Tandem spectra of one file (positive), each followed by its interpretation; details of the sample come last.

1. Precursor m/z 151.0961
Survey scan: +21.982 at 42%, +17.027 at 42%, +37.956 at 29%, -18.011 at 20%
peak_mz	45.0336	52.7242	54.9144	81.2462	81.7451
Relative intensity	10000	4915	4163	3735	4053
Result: Composition C6H15O4+; not identified further. Much of the strong signal is not assigned to this ion. Elutes at 407 s. Energy setting: 50.

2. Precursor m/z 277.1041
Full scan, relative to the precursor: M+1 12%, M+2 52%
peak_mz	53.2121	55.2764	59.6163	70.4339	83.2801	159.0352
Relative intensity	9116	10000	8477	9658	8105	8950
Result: Best ion formula, uncertain: C10H22KO6+. This ion alone may not settle the call. Much of the strong signal is not assigned to this ion. Elutes at 407 s. Energy setting: 50.

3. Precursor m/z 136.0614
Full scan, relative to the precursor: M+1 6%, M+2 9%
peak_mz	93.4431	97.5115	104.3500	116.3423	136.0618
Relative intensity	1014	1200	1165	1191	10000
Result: Composition C5H6N5+; not identified further. This scan alone may not settle the call. Elutes at 407 s. Energy setting: 50.

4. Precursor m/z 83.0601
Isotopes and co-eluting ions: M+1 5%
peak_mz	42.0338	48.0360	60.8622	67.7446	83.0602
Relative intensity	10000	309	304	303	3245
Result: Composition C4H7N2+; not identified further. This scan alone may not settle the call. Elutes at 407 s. Energy setting: 50.
Peak formulas, by exact mass: m/z 42.0338 C2H4N+ | m/z 83.0602 precursor

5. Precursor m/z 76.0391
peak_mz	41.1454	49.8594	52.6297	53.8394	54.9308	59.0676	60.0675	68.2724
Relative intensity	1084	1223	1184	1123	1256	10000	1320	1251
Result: Best ion formula, uncertain: C2H6NO2+. This scan alone may not settle the call. Much of the strong signal is not assigned to this ion. The spectrum may be mixed. Elutes at 407 s. Energy setting: 50.

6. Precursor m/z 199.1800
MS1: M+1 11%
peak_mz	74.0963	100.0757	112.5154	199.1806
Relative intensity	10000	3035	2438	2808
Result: Ion C11H23N2O+, likely [M+H]+ of C11H22N2O; structure open. Class: Organic carbonic acids and derivatives. Elutes at 407 s. Energy setting: 50.
Peak formulas, by exact mass: m/z 74.0963 C4H12N+ | m/z 100.0757 C5H10NO+ | m/z 199.1806 precursor
Chance of each structure for C11H22N2O [M+H]+: 3-cyclohexyl-1,1-diethylurea, CCN(CC)C(=O)NC1CCCCC1: 0.22 | none of these: 0.78

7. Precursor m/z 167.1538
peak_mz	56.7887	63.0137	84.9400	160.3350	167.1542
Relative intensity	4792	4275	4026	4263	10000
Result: Best ion formula, uncertain: C10H19N2+. This ion alone may not settle the call. Much of the strong signal is not assigned to this ion. The spectrum may be mixed. Elutes at 408 s. Energy setting: 50.

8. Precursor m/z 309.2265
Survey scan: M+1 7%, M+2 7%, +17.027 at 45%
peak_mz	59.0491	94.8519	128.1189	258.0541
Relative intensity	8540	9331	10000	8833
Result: Best ion formula, uncertain: C15H33O6+. This scan alone may not settle the call. Elutes at 408 s. Energy setting: 50.
Peak formulas, by exact mass: m/z 59.0491 C3H7O+
Chance of each structure for C15H32O6 [M+H]+: PPG (5), CC(O)COC(C)COC(C)COC(C)COC(C)CO: 0.22 | CC(O)COCC(C)OC(C)COCC(C)OC(C)CO: 0.03 | none of these: 0.75

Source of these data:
MS platform: Thermo Orbitrap Exploris 240
Sample metadata: run type: blank
Study: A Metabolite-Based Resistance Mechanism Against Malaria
